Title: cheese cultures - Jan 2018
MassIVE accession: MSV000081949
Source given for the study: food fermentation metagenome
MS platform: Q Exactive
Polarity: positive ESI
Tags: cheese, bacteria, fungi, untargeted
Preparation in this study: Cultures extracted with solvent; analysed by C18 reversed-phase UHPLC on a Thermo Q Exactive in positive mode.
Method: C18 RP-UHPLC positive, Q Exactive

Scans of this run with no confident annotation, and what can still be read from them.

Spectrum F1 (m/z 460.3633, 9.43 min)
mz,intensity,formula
243.1591,100,C13H23O4+
355.2848,81,C21H39O4+
327.2527,77,C19H35O4+
71.0858,64,C5H11+
99.0805,59,C6H11O+
71.0495,59,C4H7O+
57.0704,41,C4H9+
95.0855,27,C7H11+
109.1012,25,C8H13+
183.1748,20,C12H23O+
85.1013,17,C6H13+
299.2229,17,C17H31O4+
271.1888,16,
81.0701,12,C6H9+
348.1807,12,
291.1137,11,
347.1766,11,
328.2572,10,
356.2874,10,
244.1626,10,
127.1119,9,C8H15O+
67.0546,5,C5H7+
235.0519,5,
97.1013,4,C7H13+
327.2881,4,C20H39O3+
83.0857,4,C6H11+
155.1434,3,
236.0533,3,
ID: Ion formula probably C25H50NO6+.

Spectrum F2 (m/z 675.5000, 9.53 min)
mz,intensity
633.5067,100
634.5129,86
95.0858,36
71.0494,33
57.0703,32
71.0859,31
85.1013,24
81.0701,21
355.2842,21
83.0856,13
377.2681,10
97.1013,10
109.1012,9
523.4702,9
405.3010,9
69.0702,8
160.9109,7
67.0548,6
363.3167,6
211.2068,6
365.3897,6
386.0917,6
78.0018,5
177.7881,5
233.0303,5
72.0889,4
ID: By mass alone: 109.1012 C8H13+, 97.1013 C7H13+, 95.0858 C7H11+, 85.1013 C6H13+, 83.0856 C6H11+, 81.0701 C6H9+, 71.0859 C5H11+, 71.0494 C4H7O+, 69.0702 C5H9+, 67.0548 C5H7+, 57.0703 C4H9+.

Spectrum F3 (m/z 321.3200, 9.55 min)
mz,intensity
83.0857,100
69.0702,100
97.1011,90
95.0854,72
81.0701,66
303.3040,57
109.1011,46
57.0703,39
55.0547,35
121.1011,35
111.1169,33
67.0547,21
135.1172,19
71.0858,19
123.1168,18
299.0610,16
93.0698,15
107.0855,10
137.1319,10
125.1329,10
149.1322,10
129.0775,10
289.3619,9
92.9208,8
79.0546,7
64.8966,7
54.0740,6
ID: By mass alone: 121.1011 C9H13+, 111.1169 C8H15+, 109.1011 C8H13+, 107.0855 C8H11+, 97.1011 C7H13+, 95.0854 C7H11+, 93.0698 C7H9+, 83.0857 C6H11+, 81.0701 C6H9+, 79.0546 C6H7+, 71.0858 C5H11+, 69.0702 C5H9+, 67.0547 C5H7+, 57.0703 C4H9+, 55.0547 C4H7+.

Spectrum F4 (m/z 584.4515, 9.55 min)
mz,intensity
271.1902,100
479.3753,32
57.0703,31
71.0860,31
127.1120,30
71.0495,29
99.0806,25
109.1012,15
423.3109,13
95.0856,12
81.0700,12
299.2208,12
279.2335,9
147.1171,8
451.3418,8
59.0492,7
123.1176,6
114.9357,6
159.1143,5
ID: Candidate ion formulas, none certain: C33H62NO7+ 0.86. If C33H62NO7+: fragments: 451.3418 C27H47O5+, 423.3109 C25H43O5+, 299.2208 C17H31O4+, 271.1902 C15H27O4+, 147.1171 C11H15+, 127.1120 C8H15O+, 123.1176 C9H15+, 109.1012 C8H13+, 99.0806 C6H11O+, 95.0856 C7H11+, 81.0700 C6H9+, 71.0860 C5H11+, 71.0495 C4H7O+, 59.0492 C3H7O+, 57.0703 C4H9+.

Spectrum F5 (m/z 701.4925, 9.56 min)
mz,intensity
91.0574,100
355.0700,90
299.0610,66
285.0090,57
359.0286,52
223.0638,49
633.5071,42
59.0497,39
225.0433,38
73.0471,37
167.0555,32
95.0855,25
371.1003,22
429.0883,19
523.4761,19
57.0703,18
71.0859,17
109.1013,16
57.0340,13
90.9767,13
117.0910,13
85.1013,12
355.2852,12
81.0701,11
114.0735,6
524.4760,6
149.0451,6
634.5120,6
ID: Reads as siloxane background ion. (p = 0.95)

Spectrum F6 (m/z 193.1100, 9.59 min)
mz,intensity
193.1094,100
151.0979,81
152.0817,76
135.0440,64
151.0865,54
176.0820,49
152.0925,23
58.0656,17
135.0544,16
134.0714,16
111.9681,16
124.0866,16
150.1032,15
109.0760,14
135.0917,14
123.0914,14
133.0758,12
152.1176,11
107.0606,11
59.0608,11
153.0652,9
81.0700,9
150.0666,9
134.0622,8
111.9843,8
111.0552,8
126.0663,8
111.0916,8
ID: Neutral losses: HNCO to 150.1032. By mass alone: 152.0817 C7H10N3O+, 151.0979 C7H11N4+, 151.0865 C8H11N2O+, 135.0917 C8H11N2+, 134.0714 C7H8N3+, 133.0758 C8H9N2+, 126.0663 C5H8N3O+, 124.0866 C6H10N3+, 123.0914 C7H11N2+, 111.0916 C6H11N2+, 111.0552 C5H7N2O+, 109.0760 C6H9N2+, 107.0606 C6H7N2+, 59.0608 C2H7N2+, 58.0656 C3H8N+.

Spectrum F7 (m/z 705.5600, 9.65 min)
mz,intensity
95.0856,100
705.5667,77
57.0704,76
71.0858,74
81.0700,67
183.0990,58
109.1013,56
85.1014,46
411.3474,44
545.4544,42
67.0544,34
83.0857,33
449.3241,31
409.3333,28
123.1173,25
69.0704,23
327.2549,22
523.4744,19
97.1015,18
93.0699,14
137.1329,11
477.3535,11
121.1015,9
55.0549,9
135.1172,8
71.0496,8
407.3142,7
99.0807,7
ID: By mass alone: 137.1329 C10H17+, 135.1172 C10H15+, 123.1173 C9H15+, 121.1015 C9H13+, 109.1013 C8H13+, 99.0807 C6H11O+, 97.1015 C7H13+, 95.0856 C7H11+, 93.0699 C7H9+, 85.1014 C6H13+, 83.0857 C6H11+, 81.0700 C6H9+, 71.0858 C5H11+, 71.0496 C4H7O+, 69.0704 C5H9+, 67.0544 C5H7+, 57.0704 C4H9+, 55.0549 C4H7+.

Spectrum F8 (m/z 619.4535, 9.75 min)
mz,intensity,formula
619.4523,100,precursor
321.2398,29,C18H34NaO3+
81.0699,24,C6H9+
83.0858,11,C6H11+
71.0495,11,C4H7O+
95.0856,9,C7H11+
57.0704,9,C4H9+
531.3986,8,
69.0703,8,C5H9+
298.7636,8,
139.0069,7,
85.1011,7,C6H13+
304.3105,7,
71.0859,6,C5H11+
325.9008,6,
67.0546,6,C5H7+
267.1969,6,
65.9423,6,
140.1039,6,
ID: Ion formula probably C35H64NaO7+.

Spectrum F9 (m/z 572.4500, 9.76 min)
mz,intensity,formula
109.1013,100,C8H13+
299.1851,70,C16H27O5+
467.3742,65,C28H51O5+
383.3156,64,C23H43O4+
95.0856,50,C7H11+
71.0494,40,C4H7O+
67.0546,35,C5H7+
57.0703,34,C4H9+
71.0859,32,C5H11+
81.0699,30,C6H9+
85.1013,23,C6H13+
257.2117,11,C15H29O3+
97.1012,10,C7H13+
83.0857,10,C6H11+
468.3748,10,
300.1881,10,
285.2430,9,C17H33O3+
137.0959,9,C9H13O+
155.1069,9,C9H15O2+
173.1171,9,C9H17O3+
299.2167,9,
69.0702,7,C5H9+
117.9596,5,
ID: Ion formula probably C32H62NO7+.

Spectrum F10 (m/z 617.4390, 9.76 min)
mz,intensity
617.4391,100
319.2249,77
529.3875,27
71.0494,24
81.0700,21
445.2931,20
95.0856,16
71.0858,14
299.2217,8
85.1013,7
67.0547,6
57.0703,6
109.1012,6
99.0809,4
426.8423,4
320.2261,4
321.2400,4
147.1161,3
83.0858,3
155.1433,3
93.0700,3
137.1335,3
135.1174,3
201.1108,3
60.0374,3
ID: By mass alone: 109.1012 C8H13+, 99.0809 C6H11O+, 95.0856 C7H11+, 85.1013 C6H13+, 81.0700 C6H9+, 71.0858 C5H11+, 71.0494 C4H7O+, 67.0547 C5H7+, 57.0703 C4H9+. Candidate ion formulas, none certain: C35H62NaO7+ 0.23.

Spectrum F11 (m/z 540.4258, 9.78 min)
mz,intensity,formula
243.1590,100,C13H23O4+
99.0805,49,C6H11O+
71.0495,49,C4H7O+
71.0858,44,C5H11+
407.3156,36,C25H43O4+
435.3470,29,C27H47O4+
81.0700,20,C6H9+
95.0856,16,C7H11+
67.0546,15,C5H7+
109.1012,9,C8H13+
263.2366,8,C18H31O+
83.0856,6,C6H11+
69.0702,6,C5H9+
107.0856,5,C8H11+
436.3499,5,
57.0704,5,C4H9+
123.1169,5,C9H15+
244.1623,5,
93.0699,4,C7H9+
408.3189,4,
135.1171,4,
91.0542,3,
245.2264,3,
133.1012,3,
173.1174,3,
79.0545,3,
121.1011,2,
137.1327,2,
ID: Ion formula probably C31H58NO6+.

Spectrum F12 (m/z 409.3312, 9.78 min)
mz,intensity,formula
71.0494,100,C4H7O+
409.3315,55,precursor
95.0857,49,C7H11+
57.0704,49,C4H9+
83.0855,39,C6H11+
69.0703,36,C5H9+
81.0704,36,C6H9+
97.1011,23,C7H13+
135.1167,21,C10H15+
109.1012,21,C8H13+
67.0546,13,C5H7+
156.1389,10,
93.0701,10,C7H9+
265.2505,9,
121.1012,9,C9H13+
55.0548,9,C4H7+
123.1165,8,C9H15+
107.0854,7,C8H11+
334.3263,6,
114.0062,5,
247.8059,5,
97.1326,5,
111.1169,5,C8H15+
ID: Ion formula C25H45O4+; adduct and structure open. (p = 0.98)

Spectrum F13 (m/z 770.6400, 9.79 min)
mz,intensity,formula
71.0859,100,C5H11+
57.0703,77,C4H9+
85.1012,77,C6H13+
59.0497,56,C3H7O+
271.2631,31,C17H35O2+
89.0598,25,
87.0806,22,C5H11O+
97.1012,15,C7H13+
111.1170,15,C8H15+
103.0755,13,C5H11O2+
99.1167,12,C7H15+
83.0857,11,C6H11+
69.0700,9,C5H9+
329.3050,8,C20H41O3+
238.2242,8,
117.0908,8,C6H13O2+
80.9484,7,
224.8856,7,
543.5774,7,
179.0010,6,
271.7360,6,
129.0406,6,
64.9775,6,
ID: Likely formula C41H84O11 ([M+NH4]+, ion C41H88NO11+). (p = 0.75).
Candidates for C41H84O11 [M+NH4]+, with the chance of each: CCCCCCCCCCCCCCCOCC(C)OCC(C)OCC(C)OCC(C)OCC(C)OCC(C)OCCOCCOCCOCCO (8%) | CCCCCCCCCCCCCCOCC(C)OCC(C)OCC(C)OCC(C)OCC(C)OCC(C)OCC(C)OCCOCCOCCO (in silico) (3%) | not listed (89%)

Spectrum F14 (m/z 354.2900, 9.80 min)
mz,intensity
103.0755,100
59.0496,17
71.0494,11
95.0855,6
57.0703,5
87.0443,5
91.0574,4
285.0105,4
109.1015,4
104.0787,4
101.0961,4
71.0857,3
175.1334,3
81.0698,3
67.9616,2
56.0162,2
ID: By mass alone: 103.0755 C5H11O2+, 95.0855 C7H11+, 71.0494 C4H7O+, 59.0496 C3H7O+.

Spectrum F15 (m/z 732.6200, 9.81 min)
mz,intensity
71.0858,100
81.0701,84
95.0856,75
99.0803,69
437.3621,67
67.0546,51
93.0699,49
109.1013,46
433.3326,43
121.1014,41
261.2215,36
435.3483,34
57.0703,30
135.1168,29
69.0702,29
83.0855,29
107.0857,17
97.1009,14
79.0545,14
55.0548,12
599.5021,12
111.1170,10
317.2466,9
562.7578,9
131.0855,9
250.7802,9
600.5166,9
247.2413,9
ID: Ion formula probably C44H84NaO6+.
